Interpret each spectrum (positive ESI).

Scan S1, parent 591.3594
strong (>30%): 591.3563 [C26H55O14+ (precursor)] 177.1123 [C8H17O4+] 133.0855 [C6H13O3+]
medium (5-30%): 547.3323 [C24H51O13+ (C2H4O lost)] 371.2315 327.1973 307.1524 [C17H23O5+] 291.0901 [C8H19O11+] 283.1764 [C12H27O7+] 267.1595 [C15H23O4+] 265.1663 221.1400 181.0479 [C9H9O4+] 89.0599 [C4H9O2+]
weak (<5%): 548.3213 541.3133 503.3244 485.3109 459.2885 441.1209 353.2212 351.1389 337.1062 315.1748 [C23H23O+] 303.0853 289.0649 281.1327 [C22H17+] 239.1451 197.0790 [C10H13O4+] 175.0938 139.0383 [C7H7O3+] 134.0956 131.0712 [C6H11O3+] 127.1109 [C8H15O+] 91.0632 87.0430 [C4H7O2+]
Annotation: Likely HO-PEG13-OH, OCCOCCOCCOCCOCCOCCOCCOCCOCCOCCOCCOCCOCCO (C26H54O14, [M+H]+). Estimated probability 0.83. Elutes at 3.0 min.
Structure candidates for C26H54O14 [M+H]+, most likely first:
- HO-PEG13-OH, OCCOCCOCCOCCOCCOCCOCCOCCOCCOCCOCCOCCOCCO: 0.83
- none of these: 0.17

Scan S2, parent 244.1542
strong (>30%): 227.1269 [C12H19O4+ (NH3 lost)]
medium (5-30%): 228.1328 209.1181 [C12H17O3+ (H2O + NH3 lost)] 181.1188 163.1098 135.1162 [C10H15+ (C2H7NO4 lost)]
weak (<5%): 226.1489 210.1120 207.1414 171.0985 169.1222 165.1293 164.1133 159.0081 125.0970 107.0869
Annotation: Composition C12H22NO4+; not identified further. This scan alone may not settle the call. Estimated probability 0.93. Elutes at 3.8 min.

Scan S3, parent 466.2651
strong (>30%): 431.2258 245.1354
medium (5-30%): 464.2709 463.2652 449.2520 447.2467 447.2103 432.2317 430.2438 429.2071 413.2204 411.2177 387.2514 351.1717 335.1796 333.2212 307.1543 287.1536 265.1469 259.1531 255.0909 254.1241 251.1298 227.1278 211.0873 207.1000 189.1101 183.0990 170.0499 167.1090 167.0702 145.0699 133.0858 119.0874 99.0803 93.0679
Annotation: Losses from the precursor: H2O + NH3 to 431.2258, 2 H2O to 430.2438. Elutes at 3.9 min.

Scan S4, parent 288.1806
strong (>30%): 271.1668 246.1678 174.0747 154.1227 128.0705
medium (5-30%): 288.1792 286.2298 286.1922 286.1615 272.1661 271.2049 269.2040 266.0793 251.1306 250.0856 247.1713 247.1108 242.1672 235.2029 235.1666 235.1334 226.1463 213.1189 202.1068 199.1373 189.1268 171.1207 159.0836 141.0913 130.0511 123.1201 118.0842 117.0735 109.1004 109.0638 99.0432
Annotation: Best ion formula, uncertain: C14H26NO5+. This scan alone may not settle the call. Elutes at 2.6 min.

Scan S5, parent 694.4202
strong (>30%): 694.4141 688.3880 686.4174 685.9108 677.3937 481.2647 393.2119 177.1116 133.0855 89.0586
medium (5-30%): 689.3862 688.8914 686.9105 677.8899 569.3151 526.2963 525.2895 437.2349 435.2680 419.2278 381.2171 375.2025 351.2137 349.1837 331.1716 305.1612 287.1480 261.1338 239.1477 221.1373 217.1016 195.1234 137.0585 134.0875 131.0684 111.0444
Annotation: Losses from the precursor: NH3 to 677.3937. Small ions: 111.0444 C6H7O2+, 89.0586 C4H9O2+. Elutes at 3.6 min.

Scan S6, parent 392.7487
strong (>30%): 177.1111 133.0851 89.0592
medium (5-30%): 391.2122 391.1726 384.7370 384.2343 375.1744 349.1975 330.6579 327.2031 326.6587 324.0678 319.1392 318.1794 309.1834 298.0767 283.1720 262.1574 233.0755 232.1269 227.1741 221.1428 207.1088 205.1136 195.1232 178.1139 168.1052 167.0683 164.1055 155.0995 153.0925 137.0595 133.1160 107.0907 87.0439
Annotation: Small ions: 89.0592 C4H9O2+, 87.0439 C4H7O2+. Elutes at 3.3 min.

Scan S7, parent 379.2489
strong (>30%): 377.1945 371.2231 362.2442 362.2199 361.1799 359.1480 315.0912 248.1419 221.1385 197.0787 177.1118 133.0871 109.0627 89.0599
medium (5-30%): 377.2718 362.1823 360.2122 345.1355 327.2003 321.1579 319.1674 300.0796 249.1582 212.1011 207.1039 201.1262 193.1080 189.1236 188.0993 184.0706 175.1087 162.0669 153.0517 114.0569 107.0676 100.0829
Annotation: Losses from the precursor: NH3 to 362.2199. Small ions: 89.0599 C4H9O2+. Elutes at 3.3 min.

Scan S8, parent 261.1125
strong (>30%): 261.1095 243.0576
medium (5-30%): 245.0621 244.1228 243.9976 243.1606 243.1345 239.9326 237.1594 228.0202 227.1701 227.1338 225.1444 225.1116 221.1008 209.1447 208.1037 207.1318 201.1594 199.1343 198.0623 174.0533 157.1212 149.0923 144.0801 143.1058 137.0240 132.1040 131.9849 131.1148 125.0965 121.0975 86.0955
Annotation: Small ions: 144.0801 C10H10N+, 125.0965 C8H13O+. Elutes at 1.0 min.

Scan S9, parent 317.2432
strong (>30%): 317.2433 [C16H33N2O4+ (precursor)] 198.1851 [C12H24NO+ (C4H9NO3 lost)]
medium (5-30%): 199.1884
weak (<5%): 149.0587
Annotation: Likely 2-[2-(decanoylamino)ethyl-(2-hydroxyethyl)amino]acetic acid, CCCCCCCCCC(=O)NCCN(CCO)CC(=O)O (C16H32N2O4, [M+H]+). Class: Carboxylic acids and derivatives. Estimated probability 0.77. Elutes at 4.1 min.
Structure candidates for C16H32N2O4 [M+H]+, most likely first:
- 2-[2-(decanoylamino)ethyl-(2-hydroxyethyl)amino]acetic acid, CCCCCCCCCC(=O)NCCN(CCO)CC(=O)O: 0.77
- none of these: 0.23

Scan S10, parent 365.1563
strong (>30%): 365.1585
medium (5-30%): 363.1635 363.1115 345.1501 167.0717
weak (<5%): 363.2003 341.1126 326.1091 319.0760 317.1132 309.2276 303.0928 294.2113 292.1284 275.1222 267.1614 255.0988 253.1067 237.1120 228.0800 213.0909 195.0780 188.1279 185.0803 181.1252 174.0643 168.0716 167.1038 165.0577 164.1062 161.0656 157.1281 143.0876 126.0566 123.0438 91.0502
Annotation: Best ion formula, uncertain: C14H30KO8+. This ion alone may not settle the call. Elutes at 2.4 min.

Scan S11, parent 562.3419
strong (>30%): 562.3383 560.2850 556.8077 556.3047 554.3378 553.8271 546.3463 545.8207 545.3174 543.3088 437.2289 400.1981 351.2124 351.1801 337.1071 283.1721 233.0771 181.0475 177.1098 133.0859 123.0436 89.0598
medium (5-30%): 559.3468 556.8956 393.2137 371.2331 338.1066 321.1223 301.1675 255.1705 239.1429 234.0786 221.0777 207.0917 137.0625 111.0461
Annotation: Losses from the precursor: NH3 to 545.3174. Small ions: 89.0598 C4H9O2+. Elutes at 3.4 min.

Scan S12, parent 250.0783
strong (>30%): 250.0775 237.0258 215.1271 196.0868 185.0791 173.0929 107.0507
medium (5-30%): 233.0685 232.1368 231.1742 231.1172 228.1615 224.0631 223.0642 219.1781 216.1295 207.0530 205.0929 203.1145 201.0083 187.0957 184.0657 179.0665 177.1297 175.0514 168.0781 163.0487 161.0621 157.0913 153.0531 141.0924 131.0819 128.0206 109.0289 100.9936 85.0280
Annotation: Small ions: 85.0280 C4H5O2+. Elutes at 2.6 min.

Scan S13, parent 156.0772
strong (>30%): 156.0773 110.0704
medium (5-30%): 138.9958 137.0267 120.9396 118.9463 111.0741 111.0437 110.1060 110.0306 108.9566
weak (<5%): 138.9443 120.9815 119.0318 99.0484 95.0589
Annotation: Ion C6H10N3O2+, likely [M+H]+ of C6H9N3O2; structure open. Elutes at 0.8 min.

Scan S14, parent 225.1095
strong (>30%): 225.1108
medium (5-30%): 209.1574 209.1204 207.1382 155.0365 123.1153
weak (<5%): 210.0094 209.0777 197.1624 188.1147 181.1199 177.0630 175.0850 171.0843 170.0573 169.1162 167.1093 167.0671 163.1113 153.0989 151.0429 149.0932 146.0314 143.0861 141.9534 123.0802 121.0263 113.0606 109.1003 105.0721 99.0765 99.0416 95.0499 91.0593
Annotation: Composition C10H18NaO4+; not identified further. This ion alone may not settle the call. Elutes at 4.0 min.

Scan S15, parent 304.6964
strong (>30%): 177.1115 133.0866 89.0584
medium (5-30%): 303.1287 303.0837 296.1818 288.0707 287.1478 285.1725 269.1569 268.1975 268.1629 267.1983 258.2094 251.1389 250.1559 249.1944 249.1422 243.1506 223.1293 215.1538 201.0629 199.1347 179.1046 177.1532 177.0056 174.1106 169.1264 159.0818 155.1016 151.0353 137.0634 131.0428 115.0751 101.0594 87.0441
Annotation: Small ions: 89.0584 C4H9O2+, 87.0441 C4H7O2+. Elutes at 3.1 min.

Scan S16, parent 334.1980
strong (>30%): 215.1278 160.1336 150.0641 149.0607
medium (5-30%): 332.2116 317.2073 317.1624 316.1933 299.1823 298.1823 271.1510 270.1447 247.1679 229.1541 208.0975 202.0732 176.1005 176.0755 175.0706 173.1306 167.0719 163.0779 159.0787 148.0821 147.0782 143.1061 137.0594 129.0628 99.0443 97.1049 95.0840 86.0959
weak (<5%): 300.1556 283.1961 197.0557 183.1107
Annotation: Best ion formula, uncertain: C14H28N3O6+. This scan alone may not settle the call. Elutes at 2.7 min.

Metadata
Species named by the depositors: Homo sapiens
MS platform: maXis
Preparation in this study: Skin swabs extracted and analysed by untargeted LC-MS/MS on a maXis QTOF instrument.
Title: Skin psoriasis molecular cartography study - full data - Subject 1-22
